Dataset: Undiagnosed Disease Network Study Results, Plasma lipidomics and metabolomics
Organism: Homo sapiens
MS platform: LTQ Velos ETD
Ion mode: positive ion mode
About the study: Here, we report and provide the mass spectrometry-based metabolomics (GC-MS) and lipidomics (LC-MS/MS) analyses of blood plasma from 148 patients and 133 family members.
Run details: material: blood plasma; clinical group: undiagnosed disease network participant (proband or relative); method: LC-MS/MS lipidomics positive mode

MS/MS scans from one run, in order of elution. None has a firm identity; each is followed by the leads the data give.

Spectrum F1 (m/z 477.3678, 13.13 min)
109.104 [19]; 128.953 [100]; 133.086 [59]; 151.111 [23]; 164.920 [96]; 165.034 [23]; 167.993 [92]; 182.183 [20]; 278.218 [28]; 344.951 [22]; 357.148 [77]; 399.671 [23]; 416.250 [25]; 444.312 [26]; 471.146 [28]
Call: Low-mass fragments fit 151.111 C10H15O+, 133.086 C6H13O3+. Commonly read as 133.086 (polyethylene glycol unit), though other structures fit.

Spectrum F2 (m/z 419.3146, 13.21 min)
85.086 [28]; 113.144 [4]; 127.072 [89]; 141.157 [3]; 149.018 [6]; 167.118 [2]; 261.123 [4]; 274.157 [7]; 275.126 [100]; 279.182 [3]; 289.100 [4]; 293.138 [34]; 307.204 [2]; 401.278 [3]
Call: The ion is C26H43O4+. This scan alone may not settle the call. Some main peaks are unassigned, so the spectrum may be mixed.

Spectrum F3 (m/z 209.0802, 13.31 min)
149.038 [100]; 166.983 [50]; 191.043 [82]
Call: Best ion formula, uncertain: C11H13O4+. This scan alone may not settle the call. Some main peaks are unassigned, so the spectrum may be mixed.

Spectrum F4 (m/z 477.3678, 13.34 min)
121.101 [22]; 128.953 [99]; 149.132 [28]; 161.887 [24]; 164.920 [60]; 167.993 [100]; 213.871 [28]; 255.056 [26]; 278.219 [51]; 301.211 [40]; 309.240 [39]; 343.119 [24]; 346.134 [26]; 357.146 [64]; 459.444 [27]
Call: Low-mass fragments fit 149.132 C11H17+, 121.101 C9H13+.

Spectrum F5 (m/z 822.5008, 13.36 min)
152.007 [1]; 164.007 [8] C4H3N3NaO3+; 219.174 [16] C15H23O+; 241.156 [4] C15H22NaO+; 245.151 [3] C14H22NaO2+; 256.167 [1]; 257.151 [1]; 270.183 [3] C16H25NNaO+; 282.146 [4] C16H21NNaO2+; 325.152 [8] C17H22N2NaO3+; 327.167 [2] C17H24N2NaO3+; 330.106 [1]; 368.158 [29] C18H23N3NaO4+; 369.161 [1]; 370.174 [4] C18H25N3NaO4+; 382.174 [5] C19H25N3NaO4+; 386.169 [17] C18H25N3NaO5+; 387.171 [1]; 548.273 [2]; 586.325 [38]; 587.328 [3]; 588.339 [2] C33H47N3NaO5+; 601.348 [6] C36H50NaO6+; 604.335 [15]; 605.338 [1]; 765.432 [3]; 766.439 [7] C44H61N3NaO7+ (C4H8 lost); 822.502 [100] precursor
Call: Ion C48H69N3NaO7+, likely [M+Na]+ of C48H69N3O7; structure open.
Ranked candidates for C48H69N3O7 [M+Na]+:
  CC(C)(C)c1cc(Cn2c(=O)n(Cc3cc(C(C)(C)C)c(O)c(C(C)(C)C)c3)c(=O)n(Cc3cc(C(C)(C)C)c(O)c(C(C)(C)CO)c3)c2=O)cc(C(C)(C)C)c1O (in silico): 0.07
  CC(C)(C)c1cc(Cn2c(=O)n(Cc3cc(C(C)(C)C)c(O)c(C(C)(C)C)c3)c(=O)n(C(O)c3cc(C(C)(C)C)c(O)c(C(C)(C)C)c3)c2=O)cc(C(C)(C)C)c1O (in silico): 0.04
  CC(C)(C)c1cc(Cn2c(=O)n(Cc3cc(C(C)(C)C)c(O)c(C(C)(C)C)c3)c(=O)n(Cc3cc(C(C)(C)C)c(O)c(C(C)(C)C)c3O)c2=O)cc(C(C)(C)C)c1O (in silico): 0.04
  other: 0.85

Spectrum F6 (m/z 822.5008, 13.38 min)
270.120 [3]; 325.120 [7] C21H18NaO2+; 368.091 [24] C23H14NO4+; 370.132 [3]; 382.138 [10]; 386.110 [16] C20H17N3NaO4+; 548.221 [3]; 586.313 [100]; 588.250 [5]; 601.350 [3]; 604.297 [48] C32H43N3NaO7+; 765.393 [5]; 766.431 [35]; 822.501 [17] precursor
Call: Ion C48H69N3NaO7+, likely [M+Na]+ of C48H69N3O7; structure open. This scan alone may not settle the call.
Ranked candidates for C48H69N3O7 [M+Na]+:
  CC(C)(C)c1cc(Cn2c(=O)n(Cc3cc(C(C)(C)C)c(O)c(C(C)(C)C)c3)c(=O)n(Cc3cc(C(C)(C)C)c(O)c(C(C)(C)CO)c3)c2=O)cc(C(C)(C)C)c1O (in silico): 0.05
  CC(C)(C)c1cc(Cn2c(=O)n(Cc3cc(C(C)(C)C)c(O)c(C(C)(C)C)c3)c(=O)n(C(O)c3cc(C(C)(C)C)c(O)c(C(C)(C)C)c3)c2=O)cc(C(C)(C)C)c1O (in silico): 0.03
  CC(C)(C)c1cc(Cn2c(=O)n(Cc3cc(C(C)(C)C)c(O)c(C(C)(C)C)c3)c(=O)n(Cc3cc(C(C)(C)C)c(O)c(C(C)(C)C)c3O)c2=O)cc(C(C)(C)C)c1O (in silico): 0.03
  other: 0.89

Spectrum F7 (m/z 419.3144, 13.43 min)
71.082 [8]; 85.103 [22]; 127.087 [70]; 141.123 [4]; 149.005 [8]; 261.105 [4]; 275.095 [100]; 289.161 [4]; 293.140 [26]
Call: The ion is C26H43O4+. This scan alone may not settle the call. Some main peaks are unassigned, so the spectrum may be mixed.

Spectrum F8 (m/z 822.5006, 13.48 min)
270.183 [3]; 325.111 [7]; 368.121 [24] C17H19N3NaO5+; 370.135 [2]; 382.110 [10]; 386.177 [16] C28H22N2+•; 548.297 [2]; 586.317 [100] C36H44NO6+; 588.328 [4] C34H47NNaO6+; 601.368 [3]; 604.309 [48] C33H45N2NaO7+•; 765.434 [5]; 766.460 [33]
Call: Ion C48H69N3NaO7+, likely [M+Na]+ of C48H69N3O7; structure open. This scan alone may not settle the call.
Ranked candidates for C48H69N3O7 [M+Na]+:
  CC(C)(C)c1cc(Cn2c(=O)n(Cc3cc(C(C)(C)C)c(O)c(C(C)(C)C)c3)c(=O)n(Cc3cc(C(C)(C)C)c(O)c(C(C)(C)CO)c3)c2=O)cc(C(C)(C)C)c1O (in silico): 0.05
  CC(C)(C)c1cc(Cn2c(=O)n(Cc3cc(C(C)(C)C)c(O)c(C(C)(C)C)c3)c(=O)n(C(O)c3cc(C(C)(C)C)c(O)c(C(C)(C)C)c3)c2=O)cc(C(C)(C)C)c1O (in silico): 0.03
  CC(C)(C)c1cc(Cn2c(=O)n(Cc3cc(C(C)(C)C)c(O)c(C(C)(C)C)c3)c(=O)n(Cc3cc(C(C)(C)C)c(O)c(C(C)(C)C)c3O)c2=O)cc(C(C)(C)C)c1O (in silico): 0.03
  other: 0.89

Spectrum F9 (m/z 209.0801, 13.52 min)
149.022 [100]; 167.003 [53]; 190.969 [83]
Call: Best ion formula, uncertain: C11H13O4+. This scan alone may not settle the call. Some main peaks are unassigned, so the spectrum may be mixed.

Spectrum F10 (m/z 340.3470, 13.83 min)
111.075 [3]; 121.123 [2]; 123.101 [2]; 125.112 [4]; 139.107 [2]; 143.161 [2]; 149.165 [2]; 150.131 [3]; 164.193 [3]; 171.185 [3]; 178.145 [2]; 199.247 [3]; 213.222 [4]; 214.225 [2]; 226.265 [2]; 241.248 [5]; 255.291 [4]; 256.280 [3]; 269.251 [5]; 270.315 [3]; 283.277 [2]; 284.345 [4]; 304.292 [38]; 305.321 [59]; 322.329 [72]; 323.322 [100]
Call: Best ion formula, uncertain: C22H44NO+. What was isolated is the M+2 isotope of that ion.

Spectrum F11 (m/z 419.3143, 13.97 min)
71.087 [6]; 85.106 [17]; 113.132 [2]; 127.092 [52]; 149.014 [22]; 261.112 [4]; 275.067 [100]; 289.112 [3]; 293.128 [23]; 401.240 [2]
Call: The ion is C26H43O4+. This scan alone may not settle the call. Some main peaks are unassigned, so the spectrum may be mixed.

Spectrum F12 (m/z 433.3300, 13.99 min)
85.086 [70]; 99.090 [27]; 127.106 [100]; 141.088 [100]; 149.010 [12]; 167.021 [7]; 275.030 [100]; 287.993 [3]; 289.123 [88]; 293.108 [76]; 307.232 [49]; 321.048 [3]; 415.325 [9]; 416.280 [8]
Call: Best ion formula, uncertain: C27H45O4+. This scan alone may not settle the call. Some main peaks are unassigned, so the spectrum may be mixed.

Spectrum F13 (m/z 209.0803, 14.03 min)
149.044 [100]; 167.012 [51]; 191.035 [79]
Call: Best ion formula, uncertain: C11H13O4+. This scan alone may not settle the call. Some main peaks are unassigned, so the spectrum may be mixed.

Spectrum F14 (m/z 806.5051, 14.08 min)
241.160 [8]; 370.154 [48] C23H20N3O2+; 588.343 [100]; 589.284 [2]
Call: Ion C48H69N3NaO6+, likely [M+Na]+ of C48H69N3O6; structure open. Class: Benzene and substituted derivatives. This scan alone may not settle the call.
Ranked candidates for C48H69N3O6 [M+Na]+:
  Irganox 3114, CC(C)(C)c1cc(Cn2c(=O)n(Cc3cc(C(C)(C)C)c(O)c(C(C)(C)C)c3)c(=O)n(Cc3cc(C(C)(C)C)c(O)c(C(C)(C)C)c3)c2=O)cc(C(C)(C)C)c1O: 0.30
  other: 0.70

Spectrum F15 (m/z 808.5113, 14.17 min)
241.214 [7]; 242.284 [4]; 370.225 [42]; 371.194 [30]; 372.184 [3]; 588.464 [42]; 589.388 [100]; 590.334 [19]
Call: Best ion formula, uncertain: C48H69N3NaO6+. What was isolated is the M+2 isotope of that ion.
